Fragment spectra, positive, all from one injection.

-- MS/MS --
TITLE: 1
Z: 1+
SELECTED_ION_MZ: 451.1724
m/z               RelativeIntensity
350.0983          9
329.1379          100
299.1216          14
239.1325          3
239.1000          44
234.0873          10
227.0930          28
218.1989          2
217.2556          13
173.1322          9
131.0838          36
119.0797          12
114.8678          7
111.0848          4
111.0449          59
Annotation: The ion is C24H28NaO7+. A better scan would help confirm this. RT = 8.7 min

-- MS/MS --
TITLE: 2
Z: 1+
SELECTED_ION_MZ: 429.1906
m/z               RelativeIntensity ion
307.1534          24                C17H23O5+
289.1437          6                 C17H21O4+
277.1434          93                C16H21O4+
265.1432          11                C15H21O4+
247.1329          92                C15H19O3+
229.1220          25                C15H17O2+
217.1974          2
217.1224          100               C14H17O2+
215.1071          3
201.1267          4
199.1128          3
189.0904          12                C12H13O2+
187.0753          10                C12H11O2+
185.1322          8                 C14H17+
175.0749          2
173.1320          3
173.0601          9                 C11H9O2+
145.1005          3
143.0851          3
123.0435          20                C7H7O2+
105.0332          25                C7H5O+
95.0848           2
Annotation: Tentatively 14-deacetyl astellolide A, CC(=O)OCC12CCCC(C)(CO)C1C(OC(=O)c1ccccc1)CC1=C2COC1=O or a related isomer (C24H28O7, [M+H]+). RT = 8.7 min.
Candidates for C24H28O7 [M+H]+, with the chance of each: 14-deacetyl astellolide A, CC(=O)OCC12CCCC(C)(CO)C1C(OC(=O)c1ccccc1)CC1=C2COC1=O, p=35%; CC(=O)OCC1(C)CCCC2(CO)C3=C(CC(OC(=O)c4ccccc4)C12)C(=O)OC3 (in silico), p=4%; not listed, p=61%

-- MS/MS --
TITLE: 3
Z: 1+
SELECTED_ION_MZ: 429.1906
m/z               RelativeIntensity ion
277.1438          7                 C16H21O4+
265.1431          5                 C15H21O4+
247.1326          21                C15H19O3+
235.1323          5                 C14H19O3+
229.1218          18                C15H17O2+
218.1264          3
217.1221          100               C14H17O2+
205.1227          2
201.1269          6                 C14H17O+
199.1118          4                 C14H15O+
189.1270          3
189.0904          15                C12H13O2+
187.0753          17                C12H11O2+
185.1325          13                C14H17+
183.1173          3
175.0756          10                C11H11O2+
173.1322          8                 C13H17+
173.0596          21                C11H9O2+
171.1158          4
161.0597          4
157.1011          3
145.1010          5                 C11H13+
143.0854          8                 C11H11+
131.0852          7                 C10H11+
129.0697          4
123.0437          23                C7H7O2+
105.0334          37                C7H5O+
95.0847           2
79.0536           3
77.0391           2
Annotation: Tentatively 14-deacetyl astellolide A, CC(=O)OCC12CCCC(C)(CO)C1C(OC(=O)c1ccccc1)CC1=C2COC1=O or a related isomer (C24H28O7, [M+H]+). RT = 8.7 min.
Candidates for C24H28O7 [M+H]+, with the chance of each: 14-deacetyl astellolide A, CC(=O)OCC12CCCC(C)(CO)C1C(OC(=O)c1ccccc1)CC1=C2COC1=O, p=35%; CC(=O)OCC1(C)CCCC2(CO)C3=C(CC(OC(=O)c4ccccc4)C12)C(=O)OC3 (in silico), p=4%; not listed, p=61%

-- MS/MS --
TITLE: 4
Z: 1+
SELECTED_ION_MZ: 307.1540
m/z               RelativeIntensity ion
307.1518          9                 C17H23O5+ precursor
277.1421          11                C16H21O4+ (CH2O lost)
265.1436          22                C15H21O4+ (C2H2O lost)
263.9137          3
248.1344          10
247.1321          92                C15H19O3+ (C2H4O2 lost)
235.1311          6                 C14H19O3+ (C3H4O2 lost)
229.1232          83
219.1353          4
217.1219          100               C14H17O2+ (C3H6O3 lost)
215.1042          5
203.1052          6                 C13H15O2+
201.1252          4
201.0882          7
199.1098          14
191.1053          13                C12H15O2+
189.0904          69                C12H13O2+
187.0748          37                C12H11O2+
185.1327          44                C14H17+
175.0749          10                C11H11O2+
173.1304          11
173.0598          70                C11H9O2+
163.0755          7                 C10H11O2+
159.0418          4
145.0980          3
143.0861          6                 C11H11+
141.0694          5                 C11H9+
140.0685          8
135.0428          8                 C8H7O2+
133.1018          3
132.9859          2
117.0681          4
55.0535           5                 C4H7+
Annotation: C17H23O5+; most likely C17H22O5 as [M+H]+. No structure assigned. RT = 8.7 min

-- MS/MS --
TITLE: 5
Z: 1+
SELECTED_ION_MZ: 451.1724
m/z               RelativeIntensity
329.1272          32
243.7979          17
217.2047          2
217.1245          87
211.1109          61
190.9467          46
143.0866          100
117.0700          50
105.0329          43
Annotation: The ion is C24H28NaO7+. Another ion of the same compound would help confirm this. RT = 8.7 min

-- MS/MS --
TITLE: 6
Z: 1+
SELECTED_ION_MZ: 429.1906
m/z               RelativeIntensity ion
277.1431          7                 C16H21O4+
265.1429          2
247.1329          23                C15H19O3+
235.1317          5                 C14H19O3+
229.1229          20                C15H17O2+
218.1237          2
217.1971          2
217.1222          100               C14H17O2+
201.1277          3
201.0899          2
199.1112          3
189.0900          11                C12H13O2+
187.0746          12                C12H11O2+
185.1328          12                C14H17+
183.1167          3
175.0754          10                C11H11O2+
173.1321          11                C13H17+
173.0594          14                C11H9O2+
171.1163          5                 C13H15+
145.1015          5                 C11H13+
143.0850          8                 C11H11+
137.0582          2
131.0850          6                 C10H11+
129.0697          7                 C10H9+
123.0437          18                C7H7O2+
105.0698          4
105.0332          41                C7H5O+
95.0846           3
Annotation: Tentatively 14-deacetyl astellolide A, CC(=O)OCC12CCCC(C)(CO)C1C(OC(=O)c1ccccc1)CC1=C2COC1=O or a related isomer (C24H28O7, [M+H]+). RT = 8.7 min.
Candidates for C24H28O7 [M+H]+, with the chance of each: 14-deacetyl astellolide A, CC(=O)OCC12CCCC(C)(CO)C1C(OC(=O)c1ccccc1)CC1=C2COC1=O, p=35%; CC(=O)OCC1(C)CCCC2(CO)C3=C(CC(OC(=O)c4ccccc4)C12)C(=O)OC3 (in silico), p=4%; not listed, p=61%

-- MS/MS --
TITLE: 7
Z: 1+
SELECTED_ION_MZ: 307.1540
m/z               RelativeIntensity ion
247.1330          11                C15H19O3+ (C2H4O2 lost)
235.1304          14
229.1246          29
217.1225          34                C14H17O2+ (C3H6O3 lost)
211.1103          13                C15H15O+ (C2H8O4 lost)
208.1438          10
201.1285          13
200.0822          13                C13H12O2+•
189.0896          45                C12H13O2+
187.0754          62                C12H11O2+
185.1326          36                C14H17+
183.1169          11                C14H15+
177.0934          9
175.0747          22                C11H11O2+
173.1318          20                C13H17+
173.0582          100
171.1145          22
158.1037          18
157.1004          12                C12H13+
157.0657          16
155.0836          11
155.0477          14
149.0581          11
145.1016          43                C11H13+
143.0853          44                C11H11+
143.0484          15                C10H7O+
131.0841          17
129.0699          58                C10H9+
128.0603          22
119.0486          11                C8H7O+
105.0690          23                C8H9+
95.0856           17                C7H11+
91.0535           10                C7H7+
81.0684           11
69.0689           11                C5H9+
55.0535           11                C4H7+
Annotation: C17H23O5+; most likely C17H22O5 as [M+H]+. No structure assigned. RT = 8.7 min

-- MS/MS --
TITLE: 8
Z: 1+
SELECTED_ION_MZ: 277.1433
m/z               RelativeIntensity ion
217.1207          86                C14H17O2+ (C2H4O2 lost)
204.1117          9
199.1114          26                C14H15O+ (C2H6O3 lost)
189.1264          14                C13H17O+ (C3H4O3 lost)
187.1104          10                C13H15O+ (C3H6O3 lost)
175.9995          3
175.0757          46                C11H11O2+
173.1315          21                C13H17+
171.1166          43                C13H15+
159.1171          11                C12H15+
158.1084          12                C12H14+•
157.0990          10
156.0918          8
155.1554          7
147.0437          5                 C9H7O2+
145.1010          23                C11H13+
144.0916          7
143.0858          27                C11H11+
131.1274          3
131.0849          100               C10H11+
129.0717          17
128.0614          24                C10H8+•
119.0800          15
117.0687          23                C9H9+
107.0846          38                C8H11+
105.0894          3
105.0690          17                C8H9+
91.0541           4                 C7H7+
81.0698           23                C6H9+
79.0538           4
67.9377           3
67.0543           11                C5H7+
59.0603           17
45.0333           4                 C2H5O+
43.0526           8
43.0164           8
Annotation: C16H21O4+; most likely C16H20O4 as [M+H]+. No structure assigned. RT = 8.7 min

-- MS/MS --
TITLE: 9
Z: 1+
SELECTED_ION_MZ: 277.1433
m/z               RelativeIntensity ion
204.1150          13                C13H16O2+•
189.0913          2
175.0749          15                C11H11O2+
157.1005          8                 C12H13+
156.1242          4
156.0929          21                C12H12+•
145.1010          18                C11H13+
143.0863          20
143.0481          11                C10H7O+
142.0778          12                C11H10+•
141.0710          9
131.1274          2
131.0845          65                C10H11+
129.0693          14                C10H9+
128.0612          47                C10H8+•
119.0837          15
115.0532          21                C9H7+
105.0696          18                C8H9+
91.0541           100               C7H7+
81.0320           5
79.0531           33                C6H7+
75.0258           3
65.0372           15
55.0537           32                C4H7+
43.0162           10
Annotation: C16H21O4+; most likely C16H20O4 as [M+H]+. No structure assigned. RT = 8.7 min

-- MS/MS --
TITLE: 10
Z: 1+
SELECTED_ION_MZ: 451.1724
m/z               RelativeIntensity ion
351.3342          12
329.1366          11
269.1160          44                C17H17O3+
235.1286          100               C12H20NaO3+
211.0712          7
184.0574          12
175.0747          34                C11H11O2+
171.0791          33                C12H11O+
164.9800          25
161.0922          51
131.0842          53
Annotation: C24H28NaO7+; most likely C24H28O7 as [M+Na]+. No structure assigned. Another ion of the same compound would help confirm this. RT = 8.7 min

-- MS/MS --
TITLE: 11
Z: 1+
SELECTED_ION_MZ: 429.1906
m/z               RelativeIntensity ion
387.1795          2
351.1558          2
307.1551          21                C17H23O5+
289.1428          10                C17H21O4+
278.1506          4
277.1436          86                C16H21O4+
265.1430          8                 C15H21O4+
248.1351          2
247.1327          82                C15H19O3+
230.1243          3
229.1220          35                C15H17O2+
218.1259          5
217.1224          100               C14H17O2+
215.1063          2
211.1127          6
201.0916          2
199.1119          7                 C14H15O+
189.0901          8                 C12H13O2+
187.0756          23                C12H11O2+
185.1317          7                 C14H17+
183.1164          2
175.0756          8                 C11H11O2+
174.1378          4
173.1328          2
173.0591          5                 C11H9O2+
145.1021          3
135.0425          4
129.0701          3
123.0442          21                C7H7O2+
107.0865          2
105.0338          24                C7H5O+
95.0851           3
Annotation: Tentatively 14-deacetyl astellolide A, CC(=O)OCC12CCCC(C)(CO)C1C(OC(=O)c1ccccc1)CC1=C2COC1=O or a related isomer (C24H28O7, [M+H]+). RT = 8.7 min.
Candidates for C24H28O7 [M+H]+, with the chance of each: 14-deacetyl astellolide A, CC(=O)OCC12CCCC(C)(CO)C1C(OC(=O)c1ccccc1)CC1=C2COC1=O, p=35%; CC(=O)OCC1(C)CCCC2(CO)C3=C(CC(OC(=O)c4ccccc4)C12)C(=O)OC3 (in silico), p=4%; not listed, p=61%

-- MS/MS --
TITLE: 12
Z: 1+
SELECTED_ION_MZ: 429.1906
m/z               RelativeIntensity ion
277.1431          5                 C16H21O4+
265.1428          6                 C15H21O4+
247.1329          26                C15H19O3+
229.1230          23                C15H17O2+
218.1282          2
217.1759          2
217.1226          100               C14H17O2+
205.1240          2
199.1133          4
189.0909          23                C12H13O2+
187.0748          17                C12H11O2+
185.1331          14                C14H17+
183.1165          4
175.0754          6                 C11H11O2+
174.0628          2
173.1316          11                C13H17+
173.0598          10                C11H9O2+
171.1164          5                 C13H15+
149.0601          3
145.1004          5                 C11H13+
143.0857          4                 C11H11+
131.0854          3
129.0673          4
127.0532          2
123.0437          17                C7H7O2+
105.0695          3
105.0334          37                C7H5O+
95.0847           3
77.0375           4
55.0529           3
43.0533           2
Annotation: Tentatively 14-deacetyl astellolide A, CC(=O)OCC12CCCC(C)(CO)C1C(OC(=O)c1ccccc1)CC1=C2COC1=O or a related isomer (C24H28O7, [M+H]+). RT = 8.7 min.
Candidates for C24H28O7 [M+H]+, with the chance of each: 14-deacetyl astellolide A, CC(=O)OCC12CCCC(C)(CO)C1C(OC(=O)c1ccccc1)CC1=C2COC1=O, p=35%; CC(=O)OCC1(C)CCCC2(CO)C3=C(CC(OC(=O)c4ccccc4)C12)C(=O)OC3 (in silico), p=4%; not listed, p=61%

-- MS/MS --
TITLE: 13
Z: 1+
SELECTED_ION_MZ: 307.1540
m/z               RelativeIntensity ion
307.1576          32
265.1441          9                 C15H21O4+ (C2H2O lost)
248.1334          7
247.2144          3
247.1325          100               C15H19O3+ (C2H4O2 lost)
229.1232          80
217.1998          4
217.1223          87                C14H17O2+ (C3H6O3 lost)
201.1263          16                C14H17O+
201.0954          5
199.1121          11                C14H15O+
189.0933          63
187.0749          18                C12H11O2+
185.1338          8
185.0984          7
183.1165          8                 C14H15+
182.0802          30
175.1468          18                C13H19+
173.8896          5
173.1335          49
173.0590          94                C11H9O2+
169.1024          5
161.1307          20
157.1024          25
149.0597          18                C9H9O2+
145.1003          33                C11H13+
144.0927          3
143.0855          19                C11H11+
129.0686          32                C10H9+
128.8505          5
119.0839          10
79.0525           16
Annotation: C17H23O5+; most likely C17H22O5 as [M+H]+. No structure assigned. RT = 8.7 min

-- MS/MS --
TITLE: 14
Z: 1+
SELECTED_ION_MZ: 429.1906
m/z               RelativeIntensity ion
307.1552          10
277.1436          49                C16H21O4+
265.1433          4
247.1336          71                C15H19O3+
247.1070          2
229.1221          19                C15H17O2+
217.1642          5
217.1224          100               C14H17O2+
211.1082          2
189.0905          10                C12H13O2+
187.0756          10                C12H11O2+
186.1376          2
185.1302          3
177.0893          3
173.1334          5
173.0602          11                C11H9O2+
143.0867          5
133.0988          2
123.0442          5                 C7H7O2+
105.0328          11                C7H5O+
95.0858           3
Annotation: Tentatively 14-deacetyl astellolide A, CC(=O)OCC12CCCC(C)(CO)C1C(OC(=O)c1ccccc1)CC1=C2COC1=O or a related isomer (C24H28O7, [M+H]+). RT = 8.7 min.
Candidates for C24H28O7 [M+H]+, with the chance of each: 14-deacetyl astellolide A, CC(=O)OCC12CCCC(C)(CO)C1C(OC(=O)c1ccccc1)CC1=C2COC1=O, p=35%; CC(=O)OCC1(C)CCCC2(CO)C3=C(CC(OC(=O)c4ccccc4)C12)C(=O)OC3 (in silico), p=4%; not listed, p=61%

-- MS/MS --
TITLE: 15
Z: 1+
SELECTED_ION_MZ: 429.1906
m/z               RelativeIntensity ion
277.1454          2
265.1426          3
247.1331          14                C15H19O3+
229.1216          19                C15H17O2+
218.1220          5
217.1941          2
217.1218          100               C14H17O2+
201.1282          7
190.0932          2
189.0910          6                 C12H13O2+
187.0753          13                C12H11O2+
185.1330          20                C14H17+
183.1161          5                 C14H15+
177.0892          4
175.0759          4                 C11H11O2+
173.1306          5
173.0596          6                 C11H9O2+
171.1156          3
161.0576          4
151.0746          2
143.0854          4                 C11H11+
131.0851          7                 C10H11+
123.0428          11                C7H7O2+
119.0850          2
105.0336          40                C7H5O+
95.0477           2
91.0544           3
79.0538           2
77.0388           4
Annotation: Tentatively 14-deacetyl astellolide A, CC(=O)OCC12CCCC(C)(CO)C1C(OC(=O)c1ccccc1)CC1=C2COC1=O or a related isomer (C24H28O7, [M+H]+). RT = 8.7 min.
Candidates for C24H28O7 [M+H]+, with the chance of each: 14-deacetyl astellolide A, CC(=O)OCC12CCCC(C)(CO)C1C(OC(=O)c1ccccc1)CC1=C2COC1=O, p=35%; CC(=O)OCC1(C)CCCC2(CO)C3=C(CC(OC(=O)c4ccccc4)C12)C(=O)OC3 (in silico), p=4%; not listed, p=61%

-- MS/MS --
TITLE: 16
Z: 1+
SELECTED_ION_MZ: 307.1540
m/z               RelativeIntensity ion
307.1503          22                C17H23O5+ precursor
265.2047          2
265.1428          55                C15H21O4+ (C2H2O lost)
247.8562          4
229.1237          19
217.1489          19
217.1210          100               C14H17O2+ (C3H6O3 lost)
189.0909          65                C12H13O2+
187.0743          56                C12H11O2+
185.1332          86
173.1329          53                C13H17+
173.0585          36                C11H9O2+
168.0956          24
161.0956          53                C11H13O+
Annotation: Tentative composition C17H23O5+. RT = 8.8 min.
Candidates for C17H22O5 [M+H]+, with the chance of each: Xanthinin, C=C1C(=O)OC2CC(C)C(C(CC(C)=O)OC(C)=O)=CCC12, p=29%; CC(=O)OC1C(=O)C=C(C)C23CC(C(=O)CC12C)C(C)(C)O3, p=3%; not listed, p=68%

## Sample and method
Species: Aspergillus section Flavi
Acquired on: Agilent Quadrupole Time-of-Flight LC/MS
Sample metadata: time: 7 days; medium: Czapek yeast agar (CYA); material: agar culture plugs; extract: isopropanol:ethyl acetate (1:3) with 1% formic acid
Data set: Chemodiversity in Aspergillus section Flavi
